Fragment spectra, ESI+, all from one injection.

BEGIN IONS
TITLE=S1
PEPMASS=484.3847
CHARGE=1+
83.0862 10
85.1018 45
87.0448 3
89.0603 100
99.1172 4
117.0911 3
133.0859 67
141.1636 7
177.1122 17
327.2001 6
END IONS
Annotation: [M+NH4]+ of C24H50O8; a weak lead is CCCCCCCCCCOCCOCCOCCOCCOCCOCCOCCO or something close to it. Class: Organooxygen compounds. Eluted at 1404 s.
Peak formulas, by exact mass: m/z 177.1122 C8H17O4+ | m/z 141.1636 C10H21+ | m/z 133.0859 C6H13O3+ | m/z 99.1172 C7H15+ | m/z 89.0603 C4H9O2+ | m/z 85.1018 C6H13+ | m/z 83.0862 C6H11+
Chance of each structure for C24H50O8 [M+NH4]+: CCCCCCCCCCOCCOCCOCCOCCOCCOCCOCCO, p=54% | not listed, p=46%

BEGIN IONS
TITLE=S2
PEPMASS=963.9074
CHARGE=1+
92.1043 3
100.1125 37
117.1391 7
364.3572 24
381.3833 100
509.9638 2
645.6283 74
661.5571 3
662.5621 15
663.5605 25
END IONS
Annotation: Low-mass fragments fit 117.1391 C6H17N2+, 100.1125 C6H14N+. Eluted at 1404 s.

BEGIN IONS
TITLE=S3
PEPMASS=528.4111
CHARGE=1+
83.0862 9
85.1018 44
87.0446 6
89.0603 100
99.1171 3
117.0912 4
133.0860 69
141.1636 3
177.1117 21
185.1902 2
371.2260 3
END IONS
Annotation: [M+NH4]+ of C26H54O9; a weak lead is CCCCCCCCCCOCCOCCOCCOCCOCCOCCOCCOCCO or something close to it. Class: Organooxygen compounds. Eluted at 1405 s.
Peak formulas, by exact mass: m/z 133.0860 C6H13O3+ | m/z 89.0603 C4H9O2+ | m/z 87.0446 C4H7O2+ | m/z 85.1018 C6H13+ | m/z 83.0862 C6H11+
Chance of each structure for C26H54O9 [M+NH4]+: CCCCCCCCCCOCCOCCOCCOCCOCCOCCOCCOCCO, p=47% | CC(C)CCCCCCCOCCOCCOCCOCCOCCOCCOCCOCCO, p=8% | CCCCCC(CCC)COCCOCCOCCOCCOCCOCCOCCOCCO, p=4% | not listed, p=41%

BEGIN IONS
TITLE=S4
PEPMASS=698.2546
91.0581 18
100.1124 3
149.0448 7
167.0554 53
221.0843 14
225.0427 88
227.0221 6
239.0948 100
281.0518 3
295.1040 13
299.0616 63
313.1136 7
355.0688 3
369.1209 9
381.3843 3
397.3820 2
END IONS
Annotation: Likely siloxane background ion. Eluted at 1405 s.

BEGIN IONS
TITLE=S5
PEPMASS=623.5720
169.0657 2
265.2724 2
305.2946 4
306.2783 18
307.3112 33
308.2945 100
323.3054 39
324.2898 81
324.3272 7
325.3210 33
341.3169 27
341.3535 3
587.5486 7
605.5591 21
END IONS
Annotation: C38H75N2O4+; most likely C38H74N2O4 as [M+H]+. No structure assigned. Eluted at 1406 s.

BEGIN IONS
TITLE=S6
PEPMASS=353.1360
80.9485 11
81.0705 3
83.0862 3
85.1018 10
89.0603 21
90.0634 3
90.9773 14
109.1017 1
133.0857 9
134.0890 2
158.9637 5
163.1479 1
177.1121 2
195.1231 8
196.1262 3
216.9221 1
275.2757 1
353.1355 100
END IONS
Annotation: Low-mass fragments fit 109.1017 C8H13+, 89.0603 C4H9O2+, 85.1018 C6H13+, 83.0862 C6H11+, 81.0705 C6H9+. Often a marker: 89.0603 (polyethylene glycol unit); isomers are possible. Eluted at 1406 s.

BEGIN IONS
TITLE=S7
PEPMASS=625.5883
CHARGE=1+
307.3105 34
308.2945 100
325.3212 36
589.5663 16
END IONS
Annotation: Composition C38H77N2O4+; not identified further. Eluted at 1407 s.

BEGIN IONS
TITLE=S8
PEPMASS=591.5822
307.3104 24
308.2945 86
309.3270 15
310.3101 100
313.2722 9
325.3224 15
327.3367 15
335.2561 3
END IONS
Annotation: C38H75N2O2+; most likely C38H74N2O2 as [M+H]+. No structure assigned. Eluted at 1408 s.

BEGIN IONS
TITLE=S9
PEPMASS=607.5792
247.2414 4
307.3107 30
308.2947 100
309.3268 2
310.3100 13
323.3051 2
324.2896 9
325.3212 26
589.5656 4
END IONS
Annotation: C38H75N2O3+; most likely C38H74N2O3 as [M+H]+. No structure assigned. Eluted at 1408 s.

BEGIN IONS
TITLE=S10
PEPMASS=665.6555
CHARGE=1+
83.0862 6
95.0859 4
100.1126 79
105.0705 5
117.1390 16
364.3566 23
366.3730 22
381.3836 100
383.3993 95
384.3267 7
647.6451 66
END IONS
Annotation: C42H85N2O3+; most likely C42H84N2O3 as [M+H]+. No structure assigned. Eluted at 1409 s.

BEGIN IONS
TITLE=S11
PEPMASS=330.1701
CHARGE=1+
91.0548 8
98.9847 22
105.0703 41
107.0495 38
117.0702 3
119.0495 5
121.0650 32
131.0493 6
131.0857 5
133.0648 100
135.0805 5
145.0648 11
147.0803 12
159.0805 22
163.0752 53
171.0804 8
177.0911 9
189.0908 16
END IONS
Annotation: [M+NH4]+ of C19H20O4; a weak lead is c1cc(OCC2CO2)ccc1Cc1ccc(OCC2CO2)cc1 or something close to it. Class: Benzene and substituted derivatives. Eluted at 1410 s.
Peak formulas, by exact mass: m/z 189.0908 C12H13O2+ | m/z 177.0911 C11H13O2+ | m/z 171.0804 C12H11O+ | m/z 163.0752 C10H11O2+ | m/z 159.0805 C11H11O+ | m/z 147.0803 C10H11O+ | m/z 145.0648 C10H9O+ | m/z 135.0805 C9H11O+ | m/z 133.0648 C9H9O+ | m/z 131.0857 C10H11+ | m/z 131.0493 C9H7O+ | m/z 121.0650 C8H9O+ | m/z 119.0495 C8H7O+ | m/z 107.0495 C7H7O+ | m/z 105.0703 C8H9+ | m/z 91.0548 C7H7+
Chance of each structure for C19H20O4 [M+NH4]+: c1cc(OCC2CO2)ccc1Cc1ccc(OCC2CO2)cc1, p=18% | c1ccc(OCC2CO2)c(Cc2ccccc2OCC2CO2)c1, p=12% | c1ccc(OCC2CO2)c(Cc2ccc(OCC3CO3)cc2)c1, p=7% | not listed, p=63%

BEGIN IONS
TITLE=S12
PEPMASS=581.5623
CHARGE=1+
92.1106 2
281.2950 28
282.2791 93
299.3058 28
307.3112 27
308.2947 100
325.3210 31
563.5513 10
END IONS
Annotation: C36H73N2O3+; most likely C36H72N2O3 as [M+H]+. No structure assigned. Eluted at 1412 s.

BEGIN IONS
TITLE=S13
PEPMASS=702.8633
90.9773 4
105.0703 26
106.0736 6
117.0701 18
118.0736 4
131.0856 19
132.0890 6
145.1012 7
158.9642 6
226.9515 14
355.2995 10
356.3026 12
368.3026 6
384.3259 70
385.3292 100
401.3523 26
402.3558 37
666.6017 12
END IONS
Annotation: Low-mass fragments fit 145.1012 C11H13+, 131.0856 C10H11+, 117.0701 C9H9+, 105.0703 C8H9+. Eluted at 1412 s.

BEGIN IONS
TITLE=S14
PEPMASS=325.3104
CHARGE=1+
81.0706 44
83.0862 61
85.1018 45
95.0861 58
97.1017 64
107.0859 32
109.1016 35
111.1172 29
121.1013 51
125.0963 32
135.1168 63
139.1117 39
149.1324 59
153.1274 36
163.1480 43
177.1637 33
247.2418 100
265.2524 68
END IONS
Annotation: Low-mass fragments fit 125.0963 C8H13O+, 121.1013 C9H13+, 111.1172 C8H15+, 109.1016 C8H13+, 107.0859 C8H11+, 97.1017 C7H13+, 95.0861 C7H11+, 85.1018 C6H13+, 83.0862 C6H11+, 81.0706 C6H9+. Eluted at 1412 s.

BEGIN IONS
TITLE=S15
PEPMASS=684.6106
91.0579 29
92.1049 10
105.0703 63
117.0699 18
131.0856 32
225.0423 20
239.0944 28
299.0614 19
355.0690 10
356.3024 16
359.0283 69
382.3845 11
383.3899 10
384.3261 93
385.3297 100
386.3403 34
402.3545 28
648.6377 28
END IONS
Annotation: Losses from the precursor: HCl to 648.6377. Low-mass fragments fit 131.0856 C10H11+, 117.0699 C9H9+, 105.0703 C8H9+. Eluted at 1413 s.

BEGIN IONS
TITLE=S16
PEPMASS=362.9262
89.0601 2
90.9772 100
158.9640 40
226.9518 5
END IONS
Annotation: Reads as salt cluster ion (C5H5O10Na6+). Eluted at 1414 s.

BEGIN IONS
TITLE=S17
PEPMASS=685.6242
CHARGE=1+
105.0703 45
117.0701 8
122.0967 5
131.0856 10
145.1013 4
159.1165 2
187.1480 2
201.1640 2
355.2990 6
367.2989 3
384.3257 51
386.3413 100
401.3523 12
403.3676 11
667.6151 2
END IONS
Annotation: Ion formula probably C44H81N2O3+. Eluted at 1414 s.

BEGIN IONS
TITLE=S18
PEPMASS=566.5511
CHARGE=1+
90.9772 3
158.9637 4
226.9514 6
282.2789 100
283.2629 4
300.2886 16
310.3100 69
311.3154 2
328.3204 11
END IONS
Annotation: Ion formula probably C36H72NO3+. The call may need more than this one scan. Eluted at 1414 s.

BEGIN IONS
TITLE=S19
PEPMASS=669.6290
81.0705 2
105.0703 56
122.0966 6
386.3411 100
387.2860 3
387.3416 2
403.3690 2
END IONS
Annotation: Low-mass fragments fit 122.0966 C8H12N+, 105.0703 C8H9+. Eluted at 1415 s.

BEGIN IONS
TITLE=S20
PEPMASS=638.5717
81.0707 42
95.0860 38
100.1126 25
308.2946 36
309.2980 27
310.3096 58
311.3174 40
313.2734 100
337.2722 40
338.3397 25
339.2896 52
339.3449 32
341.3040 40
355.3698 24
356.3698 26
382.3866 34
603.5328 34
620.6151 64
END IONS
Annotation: Composition C39H76NO5+; not identified further. Eluted at 1415 s.

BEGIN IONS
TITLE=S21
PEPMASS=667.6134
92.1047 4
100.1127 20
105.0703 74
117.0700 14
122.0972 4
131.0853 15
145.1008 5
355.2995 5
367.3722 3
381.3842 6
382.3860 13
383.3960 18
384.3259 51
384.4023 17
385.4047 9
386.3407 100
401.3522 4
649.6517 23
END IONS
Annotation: Ion formula probably C44H79N2O2+. This ion alone may not settle the call. Eluted at 1417 s.

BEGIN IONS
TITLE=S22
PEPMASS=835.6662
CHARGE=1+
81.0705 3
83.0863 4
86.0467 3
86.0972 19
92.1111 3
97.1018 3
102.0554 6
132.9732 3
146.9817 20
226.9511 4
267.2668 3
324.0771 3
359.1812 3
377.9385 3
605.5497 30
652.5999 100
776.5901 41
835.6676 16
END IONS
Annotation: Composition C47H93N2NaO6P+; not identified further. Eluted at 1417 s.

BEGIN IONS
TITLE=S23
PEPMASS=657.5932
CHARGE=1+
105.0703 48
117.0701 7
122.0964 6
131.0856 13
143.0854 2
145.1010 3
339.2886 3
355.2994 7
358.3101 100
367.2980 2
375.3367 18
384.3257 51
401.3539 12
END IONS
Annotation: Ion formula probably C42H77N2O3+. Eluted at 1418 s.

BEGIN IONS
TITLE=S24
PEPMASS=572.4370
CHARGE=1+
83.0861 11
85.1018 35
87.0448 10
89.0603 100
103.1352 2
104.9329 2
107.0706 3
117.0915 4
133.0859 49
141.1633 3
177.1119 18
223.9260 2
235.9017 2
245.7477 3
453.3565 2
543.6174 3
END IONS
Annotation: [M+NH4]+ of C28H58O10; a weak lead is CCCCCCCCCCOCCOCCOCCOCCOCCOCCOCCOCCOCCO or something close to it. Class: Organooxygen compounds. Eluted at 1419 s.
Peak formulas, by exact mass: m/z 177.1119 C8H17O4+ | m/z 133.0859 C6H13O3+ | m/z 117.0915 C6H13O2+ | m/z 89.0603 C4H9O2+ | m/z 87.0448 C4H7O2+ | m/z 85.1018 C6H13+ | m/z 83.0861 C6H11+
Chance of each structure for C28H58O10 [M+NH4]+: CCCCCCCCCCOCCOCCOCCOCCOCCOCCOCCOCCOCCO, p=32% | CC(C)CCCCCCCOCCOCCOCCOCCOCCOCCOCCOCCOCCO, p=4% | not listed, p=64%

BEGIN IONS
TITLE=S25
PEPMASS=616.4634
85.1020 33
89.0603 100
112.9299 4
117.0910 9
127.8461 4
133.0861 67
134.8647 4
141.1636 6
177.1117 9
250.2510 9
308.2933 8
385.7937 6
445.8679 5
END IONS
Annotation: [M+NH4]+ of C30H62O11; a weak lead is CCCCCCCCCCOCCOCCOCCOCCOCCOCCOCCOCCOCCOCCO or something close to it. Class: Organooxygen compounds. Eluted at 1419 s.
Peak formulas, by exact mass: m/z 141.1636 C10H21+ | m/z 133.0861 C6H13O3+ | m/z 117.0910 C6H13O2+ | m/z 89.0603 C4H9O2+ | m/z 85.1020 C6H13+
Chance of each structure for C30H62O11 [M+NH4]+: CCCCCCCCCCOCCOCCOCCOCCOCCOCCOCCOCCOCCOCCO, p=36% | not listed, p=64%

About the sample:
Source: Homo sapiens
MS platform: Exactive (Thermo Scientific)
Material: hepatoma cells
Treatment: untreated control
Extract: chloroform/methanol
Strain: HepG2
Title: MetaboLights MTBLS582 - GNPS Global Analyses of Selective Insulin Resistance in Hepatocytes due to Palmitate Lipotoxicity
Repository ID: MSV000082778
